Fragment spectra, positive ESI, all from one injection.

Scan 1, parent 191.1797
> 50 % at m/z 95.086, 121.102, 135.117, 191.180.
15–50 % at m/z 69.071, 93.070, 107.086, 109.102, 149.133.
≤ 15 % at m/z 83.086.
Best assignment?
Low-mass fragments fit 149.133 C11H17+, 135.117 C10H15+, 109.102 C8H13+, 107.086 C8H11+, 95.086 C7H11+, 93.070 C7H9+, 83.086 C6H11+. Elutes at 7.8 min.

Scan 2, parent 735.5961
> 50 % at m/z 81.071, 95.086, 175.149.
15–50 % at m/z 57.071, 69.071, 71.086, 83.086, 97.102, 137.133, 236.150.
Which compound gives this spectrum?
Low-mass fragments fit 137.133 C10H17+, 97.102 C7H13+, 95.086 C7H11+. Elutes at 7.9 min.

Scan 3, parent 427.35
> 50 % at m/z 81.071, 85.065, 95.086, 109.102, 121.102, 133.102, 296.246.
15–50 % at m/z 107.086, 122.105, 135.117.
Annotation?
Low-mass fragments fit 135.117 C10H15+, 133.102 C10H13+, 109.102 C8H13+, 107.086 C8H11+, 95.086 C7H11+, 85.065 C5H9O+. Elutes at 7.8 min.

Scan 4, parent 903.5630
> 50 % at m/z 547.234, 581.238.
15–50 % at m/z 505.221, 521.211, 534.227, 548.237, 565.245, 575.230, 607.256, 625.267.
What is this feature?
No annotation. Elutes at 7.9 min.

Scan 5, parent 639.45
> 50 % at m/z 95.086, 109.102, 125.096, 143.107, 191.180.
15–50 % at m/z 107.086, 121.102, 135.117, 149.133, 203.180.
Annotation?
Low-mass fragments fit 149.133 C11H17+, 143.107 C8H15O2+, 135.117 C10H15+, 125.096 C8H13O+, 109.102 C8H13+, 107.086 C8H11+, 95.086 C7H11+. Elutes at 7.9 min.

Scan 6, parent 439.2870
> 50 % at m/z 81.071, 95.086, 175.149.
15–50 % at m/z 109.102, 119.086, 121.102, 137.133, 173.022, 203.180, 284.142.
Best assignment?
Low-mass fragments fit 137.133 C10H17+, 119.086 C9H11+. Elutes at 7.8 min.

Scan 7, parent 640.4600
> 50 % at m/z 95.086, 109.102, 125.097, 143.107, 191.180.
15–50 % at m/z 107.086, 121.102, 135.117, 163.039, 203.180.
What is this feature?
Low-mass fragments fit 143.107 C8H15O2+, 135.117 C10H15+, 125.097 C8H13O+, 109.102 C8H13+, 107.086 C8H11+. Elutes at 7.9 min.

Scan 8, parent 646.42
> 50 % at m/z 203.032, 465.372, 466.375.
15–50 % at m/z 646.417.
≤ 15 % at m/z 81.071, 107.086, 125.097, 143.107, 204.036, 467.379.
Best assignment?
Low-mass fragments fit 143.107 C8H15O2+, 125.097 C8H13O+, 107.086 C8H11+. Elutes at 7.9 min.

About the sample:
Sample origin: Euphorbiaceae
Acquired on: Q-Exactive Plus
Preparation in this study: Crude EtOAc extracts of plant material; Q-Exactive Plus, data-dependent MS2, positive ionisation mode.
Method: Q-Exactive Plus, ddMS2, positive mode
Extract: ethyl acetate
Setting: New Caledonia
Material: plant crude extract
Data set: New Caledonian Euphorbiaceae part1
MassIVE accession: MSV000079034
